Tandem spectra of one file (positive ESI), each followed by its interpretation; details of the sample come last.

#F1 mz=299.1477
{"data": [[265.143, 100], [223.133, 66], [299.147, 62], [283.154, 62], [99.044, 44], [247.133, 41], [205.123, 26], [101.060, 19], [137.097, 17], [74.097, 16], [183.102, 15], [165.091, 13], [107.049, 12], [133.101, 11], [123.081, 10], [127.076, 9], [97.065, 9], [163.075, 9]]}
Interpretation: Small ions: 137.097 C9H13O+, 133.101 C10H13+, 127.076 C7H11O2+, 123.081 C8H11O+, 107.049 C7H7O+, 101.060 C5H9O2+, 99.044 C5H7O2+, 97.065 C6H9O+, 74.097 C4H12N+. RT 194 s.

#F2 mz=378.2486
{"data": [[59.050, 100, "C3H7O+"], [125.096, 15, "C8H13O+"], [83.086, 11, "C6H11+"], [81.070, 9, "C6H9+"], [95.085, 9, "C7H11+"], [143.107, 9, "C8H15O2+"], [55.055, 8, "C4H7+"], [107.086, 8, "C8H11+"], [111.081, 7, "C7H11O+"], [97.101, 6, "C7H13+"], [91.889, 6], [109.065, 6, "C7H9O+"], [141.092, 6, "C8H13O2+"], [93.070, 5, "C7H9+"], [83.049, 5, "C5H7O+"], [97.065, 5, "C6H9O+"], [57.034, 5, "C3H5O+"], [101.060, 5, "C5H9O2+"]]}
Interpretation: Likely formula C18H32O7 ([M+NH4]+, ion C18H36NO7+). RT 208 s.

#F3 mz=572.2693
{"data": [[167.070, 100, "C9H11O3+"], [193.086, 24, "C11H13O3+"], [163.075, 17, "C10H11O2+"], [405.190, 9, "C22H29O7+"], [181.086, 9, "C10H13O3+"], [168.074, 8], [355.154, 8], [161.060, 6, "C10H9O2+"], [387.180, 5], [131.049, 5, "C9H7O+"], [179.070, 4, "C10H11O3+"], [233.117, 4, "C14H17O3+"], [181.050, 4, "C9H9O4+"], [151.075, 4], [237.112, 4], [107.049, 3], [187.075, 3], [219.102, 3]]}
Interpretation: Tentatively Ssioriside, COc1cc(CC(CO)C(COC2OCC(O)C(O)C2O)Cc2cc(OC)c(O)c(OC)c2)cc(OC)c1O or a related isomer (C27H38O12, [M+NH4]+). RT 175 s.
Chance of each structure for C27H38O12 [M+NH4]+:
- Ssioriside, COc1cc(CC(CO)C(COC2OCC(O)C(O)C2O)Cc2cc(OC)c(O)c(OC)c2)cc(OC)c1O 0.69
- other 0.31

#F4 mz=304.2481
{"data": [[251.201, 100, "C16H27O2+ (loss of 2 H2O + NH3)"], [90.977, 74], [165.128, 53, "C11H17O+"], [269.211, 52, "C16H29O3+ (loss of H2O + NH3)"], [155.107, 30, "C9H15O2+"], [99.081, 23, "C6H11O+"], [125.097, 18, "C8H13O+"], [97.065, 18, "C6H9O+"], [127.112, 18, "C8H15O+"], [99.044, 17, "C5H7O2+"], [95.086, 15, "C7H11+"], [109.102, 15, "C8H13+"], [123.117, 15, "C9H15+"], [81.070, 15, "C6H9+"], [127.076, 15, "C7H11O2+"], [107.086, 14, "C8H11+"], [143.107, 14, "C8H15O2+"], [233.191, 14, "C16H25O+ (loss of H9NO3)"]]}
Interpretation: Likely formula C16H30O4 ([M+NH4]+, ion C16H34NO4+). RT 223 s.

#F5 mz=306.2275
{"data": [[183.138, 100], [97.065, 84, "C6H9O+"], [81.070, 76, "C6H9+"], [99.044, 73, "C5H7O2+"], [243.159, 68, "C13H23O4+ (loss of C2H9NO)"], [95.085, 66, "C7H11+"], [123.081, 56, "C8H11O+"], [289.142, 55], [109.101, 52, "C8H13+"], [109.065, 51, "C7H9O+"], [95.049, 51, "C6H7O+"], [161.096, 48, "C11H13O+"], [155.107, 48, "C9H15O2+"], [121.065, 47, "C8H9O+"], [271.191, 47, "C15H27O4+ (loss of H2O + NH3)"], [225.149, 46, "C13H21O3+ (loss of C2H11NO2)"], [165.127, 45, "C11H17O+"], [127.112, 45, "C8H15O+"]]}
Interpretation: Best ion formula, uncertain: C15H32NO5+. This ion alone may not settle the call. RT 180 s.

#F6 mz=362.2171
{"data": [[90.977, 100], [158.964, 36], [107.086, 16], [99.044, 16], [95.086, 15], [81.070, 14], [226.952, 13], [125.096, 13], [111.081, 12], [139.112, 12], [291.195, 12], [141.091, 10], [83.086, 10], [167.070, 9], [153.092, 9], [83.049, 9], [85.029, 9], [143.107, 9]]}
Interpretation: Best ion formula, uncertain: C17H32NO7+. This spectrum alone may not be enough to confirm it. Much of the strong signal is not assigned to this ion. RT 227 s.

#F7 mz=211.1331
{"data": [[81.034, 100, "C5H5O+"], [83.086, 68, "C6H11+"], [149.060, 60, "C9H9O2+ (loss of C3H10O)"], [81.070, 52, "C6H9+"], [105.034, 49, "C7H5O+"], [95.049, 48, "C6H7O+"], [193.123, 48, "C12H17O2+ (loss of H2O)"], [83.049, 47, "C5H7O+"], [133.101, 46, "C10H13+ (loss of C2H6O3)"], [67.055, 41, "C5H7+"], [93.070, 37, "C7H9+"], [88.076, 36], [107.086, 36, "C8H11+"], [80.948, 34], [111.081, 32, "C7H11O+"], [119.086, 30, "C9H11+ (loss of C3H8O3)"], [95.086, 29, "C7H11+"], [105.070, 26, "C8H9+"]]}
Interpretation: Likely formula C12H18O3 ([M+H]+, ion C12H19O3+). RT 248 s.

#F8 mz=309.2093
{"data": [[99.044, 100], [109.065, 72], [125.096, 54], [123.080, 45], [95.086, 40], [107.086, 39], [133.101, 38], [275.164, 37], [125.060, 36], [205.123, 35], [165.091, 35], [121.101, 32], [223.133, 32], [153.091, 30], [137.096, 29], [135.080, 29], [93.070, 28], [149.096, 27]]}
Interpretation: Small ions: 133.101 C10H13+, 121.101 C9H13+, 109.065 C7H9O+, 107.086 C8H11+, 99.044 C5H7O2+, 95.086 C7H11+, 93.070 C7H9+. RT 176 s.

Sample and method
Source: Homo sapiens
Mass spectrometer: Q Exactive
Preparation in this study: Swab extracts dissolved in methanol:water (50:50); 5 ul injection; Q Exactive Thermo mass spectrometer, LC-MS/MS.
Study design: Pilot test of skin swab samples from people analysed by untargeted LC-MS/MS.
Extract: methanol:water (50:50)
Material: skin swab
Method: Q Exactive, LC-MS/MS
Study: CMI Loreal pilot swab samples test
